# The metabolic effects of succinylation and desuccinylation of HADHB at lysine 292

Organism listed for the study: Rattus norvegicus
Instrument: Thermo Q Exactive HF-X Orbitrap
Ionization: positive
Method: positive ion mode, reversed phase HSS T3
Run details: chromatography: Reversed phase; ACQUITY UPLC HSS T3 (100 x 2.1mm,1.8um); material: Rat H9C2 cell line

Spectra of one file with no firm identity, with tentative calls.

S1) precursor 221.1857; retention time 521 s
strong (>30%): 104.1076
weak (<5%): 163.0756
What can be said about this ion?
Low-mass fragments fit 104.1076 C5H14NO+. Candidate ion formulas, none certain: C10H25N2O3+ (score 0.56, explains 76%).

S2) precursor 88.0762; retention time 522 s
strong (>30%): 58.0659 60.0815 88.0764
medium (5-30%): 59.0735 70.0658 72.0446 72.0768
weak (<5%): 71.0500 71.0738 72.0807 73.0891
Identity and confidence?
Ion C4H10NO+, likely [M+H]+ of C4H9NO; structure open. (p = 0.75).
Candidates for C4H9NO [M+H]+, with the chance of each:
Dimethylacetamide, CC(=O)N(C)C 21%
Morpholine, C1COCCN1 13%
3,3-dimethyloxiran-2-amine, CC1(C)OC1N 7%
2-methyloxetan-3-amine, CC1OCC1N 6%
butanal oxime, CCCC=NO 6%
not listed 47%
Annotated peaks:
88.0764: C4H10NO+ precursor
72.0446: C3H6NO+
71.0500: C4H7O+
70.0658: C4H8N+
60.0815: C3H10N+
58.0659: C3H8N+

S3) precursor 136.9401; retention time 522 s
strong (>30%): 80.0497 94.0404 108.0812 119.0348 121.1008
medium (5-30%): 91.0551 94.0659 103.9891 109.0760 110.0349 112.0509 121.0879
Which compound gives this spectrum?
Unknown.
